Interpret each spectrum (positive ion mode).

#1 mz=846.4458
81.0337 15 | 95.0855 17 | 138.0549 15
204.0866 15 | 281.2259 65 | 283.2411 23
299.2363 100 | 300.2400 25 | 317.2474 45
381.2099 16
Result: By mass alone: 95.0855 C7H11+. No confident formula. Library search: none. Retention 166 s.

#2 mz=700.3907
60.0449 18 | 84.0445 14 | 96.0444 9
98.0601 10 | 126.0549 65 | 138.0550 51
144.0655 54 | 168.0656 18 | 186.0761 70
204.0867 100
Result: Tentative composition C35H58NO13+. (p = 0.66). Retention 185 s.

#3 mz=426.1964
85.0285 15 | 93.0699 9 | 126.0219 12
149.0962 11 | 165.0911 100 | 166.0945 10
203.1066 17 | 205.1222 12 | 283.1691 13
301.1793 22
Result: By mass alone: 93.0699 C7H9+, 85.0285 C4H5O2+. No confident formula. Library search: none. Retention 160 s.

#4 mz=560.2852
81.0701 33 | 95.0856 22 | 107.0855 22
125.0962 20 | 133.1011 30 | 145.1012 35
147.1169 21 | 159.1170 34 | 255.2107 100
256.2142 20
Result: By mass alone: 159.1170 C12H15+, 145.1012 C11H13+, 133.1011 C10H13+, 107.0855 C8H11+, 81.0701 C6H9+. No confident formula. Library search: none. Retention 172 s.

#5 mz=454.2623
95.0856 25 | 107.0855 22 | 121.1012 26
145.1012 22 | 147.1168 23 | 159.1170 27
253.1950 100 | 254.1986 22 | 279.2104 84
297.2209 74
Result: By mass alone: 159.1170 C12H15+, 147.1168 C11H15+, 121.1012 C9H13+, 107.0855 C8H11+, 95.0856 C7H11+. Candidate ion formulas, none certain: C24H40NO5S+, score 0.81. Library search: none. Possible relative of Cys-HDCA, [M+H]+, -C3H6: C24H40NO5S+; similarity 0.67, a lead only. Retention 173 s.

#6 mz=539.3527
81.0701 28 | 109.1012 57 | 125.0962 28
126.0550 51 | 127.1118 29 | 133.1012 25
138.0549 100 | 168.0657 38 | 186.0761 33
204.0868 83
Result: By mass alone: 133.1012 C10H13+, 109.1012 C8H13+, 81.0701 C6H9+. No confident formula. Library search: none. Retention 160 s.

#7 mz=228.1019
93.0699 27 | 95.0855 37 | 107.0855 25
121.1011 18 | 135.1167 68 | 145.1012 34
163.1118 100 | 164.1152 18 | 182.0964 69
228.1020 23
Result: Precursor loses CH2O2 to 182.0964. Main product ions: 182.0964 C10H13FNO+, 163.1118 C11H15O+, 135.1167 C10H15+, 95.0855 C7H11+. Tentative composition C11H15FNO3+. (p = 0.56). Retention 161 s.
Structure candidates for C11H14FNO3 [M+H]+, most likely first: 47% o-(2-fluoroethyl)-l-tyrosine, NC(Cc1ccc(OCCF)cc1)C(=O)O; 53% something else

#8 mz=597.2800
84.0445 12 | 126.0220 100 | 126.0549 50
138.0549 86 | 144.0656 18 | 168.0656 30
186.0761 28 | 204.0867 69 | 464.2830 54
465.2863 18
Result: By mass alone: 144.0656 C6H10NO3+, 84.0445 C4H6NO+. No confident formula. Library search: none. Retention 172 s.

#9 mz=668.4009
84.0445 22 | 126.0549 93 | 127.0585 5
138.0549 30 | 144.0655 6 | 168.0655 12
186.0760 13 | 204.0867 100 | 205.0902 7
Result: Fragment formulas: 204.0867 C8H14NO5+, 186.0760 C8H12NO4+, 168.0655 C8H10NO3+, 138.0549 C7H8NO2+, 126.0549 C6H8NO2+, 84.0445 C4H6NO+. Tentative composition C35H58NO11+. (p = 0.64). Retention 178 s.

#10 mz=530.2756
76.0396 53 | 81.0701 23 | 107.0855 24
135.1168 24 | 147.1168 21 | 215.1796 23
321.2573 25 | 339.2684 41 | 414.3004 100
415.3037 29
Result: Tentatively CC(CCC(=O)NCC(=O)O)C1CCC2C3C(O)CC4CC(OS(=O)(=O)O)CCC4(C)C3CCC12C or a related isomer (C26H43NO8S, [M+H]+). Class: Steroids and steroid derivatives. (p = 0.51). Retention 168 s.
Structure candidates for C26H43NO8S [M+H]+, most likely first: 30% glycodeoxycholic acid 3-sulfate, CC(CCC(=O)NCC(=O)O)C1CCC2C3CCC4CC(OS(=O)(=O)O)CCC4(C)C3CC(O)C12C; 6% CC(CCC(=O)NCC(=O)O)C1CCC2C3C(O)CC4CC(OS(=O)(=O)O)CCC4(C)C3CCC12C; 64% something else

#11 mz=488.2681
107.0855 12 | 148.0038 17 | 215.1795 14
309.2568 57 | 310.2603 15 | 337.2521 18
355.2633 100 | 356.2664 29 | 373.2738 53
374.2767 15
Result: Fragments: 309.2568 C23H33+, 215.1795 C16H23+, 107.0855 C8H11+. Ion C24H42NO7S+, likely [M+NH4]+ of C24H38O7S; structure open. Retention 184 s.

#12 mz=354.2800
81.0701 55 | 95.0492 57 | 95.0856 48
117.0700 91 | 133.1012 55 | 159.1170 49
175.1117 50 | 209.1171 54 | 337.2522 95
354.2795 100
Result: Precursor loses NH3 to 337.2522. Tentative composition C24H36NO+. This ion alone may not settle the call. (p = 0.81). Retention 182 s.

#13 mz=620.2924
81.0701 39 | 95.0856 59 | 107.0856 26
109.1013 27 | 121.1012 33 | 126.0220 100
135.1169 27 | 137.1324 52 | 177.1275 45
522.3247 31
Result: By mass alone: 137.1324 C10H17+, 135.1169 C10H15+, 121.1012 C9H13+, 95.0856 C7H11+, 81.0701 C6H9+. No confident formula. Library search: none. Retention 159 s.

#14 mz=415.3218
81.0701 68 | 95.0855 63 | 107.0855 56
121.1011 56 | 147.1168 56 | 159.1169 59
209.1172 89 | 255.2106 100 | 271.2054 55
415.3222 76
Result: Ion C27H43O3+, likely [M+H]+ of C27H42O3; structure open. (p = 0.76). Retention 162 s.
Structure candidates for C27H42O3 [M+H]+, most likely first: 21% CC1COC23OC4CC5C6CCC7CC(O)CCC7(C)C6CCC5(C)C4C2(C)C3C1; 4% C=C1C2C(CC3C4CCC5CC(O)CCC5(C)C4CCC32C)OC12CCC(C)CO2; 75% something else

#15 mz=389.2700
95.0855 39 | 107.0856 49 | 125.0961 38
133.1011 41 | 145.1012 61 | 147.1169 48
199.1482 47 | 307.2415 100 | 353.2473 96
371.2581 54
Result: Precursor loses H2O to 371.2581, 2 H2O to 353.2473. Tentatively 3-alpha-7-beta-12-keto, CC(CCC(=O)O)C1CCC2C3C(O)CC4CC(O)CCC4(C)C3CC(=O)C12C (C24H38O5, [M+H-H2O]+). Class: Steroids and steroid derivatives. (p = 0.67). Retention 163 s.
Structure candidates, most likely first: 67% 3-alpha-7-beta-12-keto, CC(CCC(=O)O)C1CCC2C3C(O)CC4CC(O)CCC4(C)C3CC(=O)C12C as [M+H-H2O]+; 9% 3alpha-Hydroxy-12-oxo-5beta-chol-8(14)-en-24-oic Acid, CC(CCC(=O)O)C1CCC2=C3CCC4CC(O)CCC4(C)C3CC(=O)C21C as [M+H]+; 24% something else

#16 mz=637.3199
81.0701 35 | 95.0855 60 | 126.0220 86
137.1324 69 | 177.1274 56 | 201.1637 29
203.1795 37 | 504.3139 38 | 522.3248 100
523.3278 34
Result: Fragments: 522.3248 C26H52NO5S2+, 137.1324 C10H17+, 126.0220 C2H8NO3S+, 95.0855 C7H11+. Tentative composition C29H53N2O9S2+. (p = 0.54). Retention 158 s.

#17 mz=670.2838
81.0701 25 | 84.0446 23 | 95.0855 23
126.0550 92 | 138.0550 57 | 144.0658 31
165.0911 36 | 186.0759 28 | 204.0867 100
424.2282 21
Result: By mass alone: 144.0658 C6H10NO3+, 95.0855 C7H11+, 84.0446 C4H6NO+, 81.0701 C6H9+. Possible markers: 84.0446 (glutamate or glutamine fragment). No confident formula. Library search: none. Retention 185 s.

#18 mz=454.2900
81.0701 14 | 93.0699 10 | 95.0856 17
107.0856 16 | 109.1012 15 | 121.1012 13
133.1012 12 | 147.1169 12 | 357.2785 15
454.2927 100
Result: Tentative composition C26H41NNaO4+. This ion alone may not settle the call. (p = 0.85). Retention 179 s.

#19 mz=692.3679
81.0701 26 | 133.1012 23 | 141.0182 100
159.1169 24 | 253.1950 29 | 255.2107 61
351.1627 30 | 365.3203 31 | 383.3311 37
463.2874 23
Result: By mass alone: 159.1169 C12H15+, 133.1012 C10H13+, 81.0701 C6H9+. No confident formula. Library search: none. Retention 179 s.

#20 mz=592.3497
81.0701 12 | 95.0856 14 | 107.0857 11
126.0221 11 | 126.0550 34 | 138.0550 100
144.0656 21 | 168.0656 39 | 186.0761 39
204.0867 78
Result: Ion C32H50NO9+, likely [M+H]+ of C32H49NO9; structure open. (p = 0.81). Retention 181 s.

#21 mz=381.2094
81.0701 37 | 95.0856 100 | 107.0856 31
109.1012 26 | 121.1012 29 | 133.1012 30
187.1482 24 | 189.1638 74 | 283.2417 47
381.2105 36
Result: By mass alone: 133.1012 C10H13+, 121.1012 C9H13+, 107.0856 C8H11+, 95.0856 C7H11+, 81.0701 C6H9+. Candidate ion formulas, none certain: C21H33O4S+, score 0.51. Top candidate: [M+H]+ of C21H32O4S. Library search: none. Retention 162 s.

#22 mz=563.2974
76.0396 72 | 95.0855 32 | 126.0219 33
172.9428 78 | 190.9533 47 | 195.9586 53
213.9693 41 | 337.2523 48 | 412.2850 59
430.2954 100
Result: By mass alone: 95.0855 C7H11+, 76.0396 C2H6NO2+. No confident formula. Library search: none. Retention 187 s.

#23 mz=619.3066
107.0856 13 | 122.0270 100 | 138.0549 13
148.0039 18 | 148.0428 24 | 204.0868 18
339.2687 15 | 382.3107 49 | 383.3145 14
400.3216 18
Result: By mass alone: 107.0856 C8H11+. No confident formula. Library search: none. Retention 172 s.

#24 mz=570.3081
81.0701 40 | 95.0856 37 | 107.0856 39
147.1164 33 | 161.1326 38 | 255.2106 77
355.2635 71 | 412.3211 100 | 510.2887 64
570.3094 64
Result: Precursor loses C2H4O2 to 510.2887. Ion C29H48NO8S+, likely [M+H]+ of C29H47NO8S; structure open. (p = 0.87). Retention 169 s.

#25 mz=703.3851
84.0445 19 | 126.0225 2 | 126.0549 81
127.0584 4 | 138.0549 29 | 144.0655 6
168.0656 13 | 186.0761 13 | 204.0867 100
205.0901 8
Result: Tentatively CC(=O)NC1C(OC2CCC3(C)C(C2)CC(O)C2C3CCC3(C)C(C(C)CCC(=O)NCCS(=O)(=O)O)CCC23)OC(CO)C(O)C1O or a related isomer (C34H58N2O11S, [M+H]+). Class: Steroids and steroid derivatives. (p = 0.52). Retention 165 s.
Structure candidates for C34H58N2O11S [M+H]+, most likely first: 36% CC(=O)NC1C(OC2CCC3(C)C(C2)CC(O)C2C3CCC3(C)C(C(C)CCC(=O)NCCS(=O)(=O)O)CCC23)OC(CO)C(O)C1O; 10% CC(=O)NC1C(OC2CCC3(C)C(CCC4C3CC(O)C3(C)C(C(C)CCC(=O)NCCS(=O)(=O)O)CCC43)C2)OC(CO)C(O)C1O; 5% CC(=O)NC1C(OC2CC3CC(O)CCC3(C)C3CCC4(C)C(C(C)CCC(=O)NCCS(=O)(=O)O)CCC4C23)OC(CO)C(O)C1O (in silico); 49% something else

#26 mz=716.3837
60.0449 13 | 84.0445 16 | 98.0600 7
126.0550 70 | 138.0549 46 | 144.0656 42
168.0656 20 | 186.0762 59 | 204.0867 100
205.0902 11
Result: Tentative composition C35H58NO14+. (p = 0.74). Retention 166 s.

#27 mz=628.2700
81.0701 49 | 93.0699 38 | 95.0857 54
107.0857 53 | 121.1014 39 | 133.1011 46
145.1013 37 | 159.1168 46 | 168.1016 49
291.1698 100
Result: By mass alone: 159.1168 C12H15+, 133.1011 C10H13+, 107.0857 C8H11+, 95.0857 C7H11+, 81.0701 C6H9+. No confident formula. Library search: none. Retention 167 s.

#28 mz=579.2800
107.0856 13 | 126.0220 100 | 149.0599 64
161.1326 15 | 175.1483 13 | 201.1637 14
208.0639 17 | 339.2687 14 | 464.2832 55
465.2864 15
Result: By mass alone: 161.1326 C12H17+, 107.0856 C8H11+. No confident formula. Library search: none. Retention 171 s.

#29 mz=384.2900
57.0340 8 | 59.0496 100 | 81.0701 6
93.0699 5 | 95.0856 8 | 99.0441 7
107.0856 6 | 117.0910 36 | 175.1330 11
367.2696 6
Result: By mass alone: 107.0856 C8H11+, 95.0856 C7H11+, 81.0701 C6H9+, 59.0496 C3H7O+, 57.0340 C3H5O+. Candidate ion formulas, none certain: C25H38NO2+, score 0.44. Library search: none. Retention 161 s.

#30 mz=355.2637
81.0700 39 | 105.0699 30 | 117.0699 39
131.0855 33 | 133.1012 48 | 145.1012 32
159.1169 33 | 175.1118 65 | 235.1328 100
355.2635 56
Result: Tentative composition C24H35O2+. (p = 0.69). Retention 185 s.

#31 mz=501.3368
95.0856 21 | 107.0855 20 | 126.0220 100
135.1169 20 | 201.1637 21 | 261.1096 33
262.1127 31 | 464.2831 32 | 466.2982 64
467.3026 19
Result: Precursor loses H2O + NH3 to 466.2982. [M+NH4]+ of C26H45NO5S; probably Taurolithocholic acid, CC(CCC(=O)NCCS(=O)(=O)O)C1CCC2C3CCC4CC(O)CCC4(C)C3CCC12C or a near isomer. (p = 0.89). Retention 181 s.
Structure candidates for C26H45NO5S [M+NH4]+, most likely first: 40% Taurolithocholic acid, CC(CCC(=O)NCCS(=O)(=O)O)C1CCC2C3CCC4CC(O)CCC4(C)C3CCC12C; 3% CC(CCC(=O)NCCS(=O)(=O)O)C1CCC2C3CCC4CC(O)CCC4(C)C3CC(C)C12; 57% something else

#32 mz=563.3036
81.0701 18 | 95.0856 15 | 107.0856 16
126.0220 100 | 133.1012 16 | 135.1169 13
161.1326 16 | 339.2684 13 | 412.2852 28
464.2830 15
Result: Ion C26H47N2O9S+, likely [M+NH4]+ of C26H43NO9S; structure open. Class: Steroids and steroid derivatives. (p = 0.75). Retention 164 s.

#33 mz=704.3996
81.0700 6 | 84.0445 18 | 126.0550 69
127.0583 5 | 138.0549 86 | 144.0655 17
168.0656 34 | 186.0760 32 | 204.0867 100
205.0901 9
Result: By mass alone: 144.0655 C6H10NO3+, 84.0445 C4H6NO+, 81.0700 C6H9+. Possible markers: 84.0445 (glutamate or glutamine fragment). Candidate ion formulas, none certain: C38H58NO11+, score 0.20. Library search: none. Retention 185 s.

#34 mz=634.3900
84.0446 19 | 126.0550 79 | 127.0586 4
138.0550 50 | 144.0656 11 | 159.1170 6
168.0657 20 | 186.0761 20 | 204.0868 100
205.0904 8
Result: Tentative composition C35H56NO9+. (p = 0.54). Retention 179 s.
Structure candidates for C35H55NO9 [M+H]+, most likely first: 12% CC(=O)NC1C(OC2CCC3(C)C(CCC4C3CC(=O)C3(C)C4CC4OC5(CCC(C)CO5)C(C)C43)C2)OC(CO)C(O)C1O; 6% CC(=O)NC1C(OC2CCC3(C)C(=CCC4C3CCC3(C)C4CC4OC5(CCC(C)CO5)C(C)C43O)C2)OC(CO)C(O)C1O (in silico); 82% something else

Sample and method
Species: Homo sapiens
Mass spectrometer: Q Exactive
Material: feces
Method: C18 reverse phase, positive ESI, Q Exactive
Extract: ethanol-water (9:1)
Time: day 5
Keywords: SEED, untargeted metabolomics, fecal
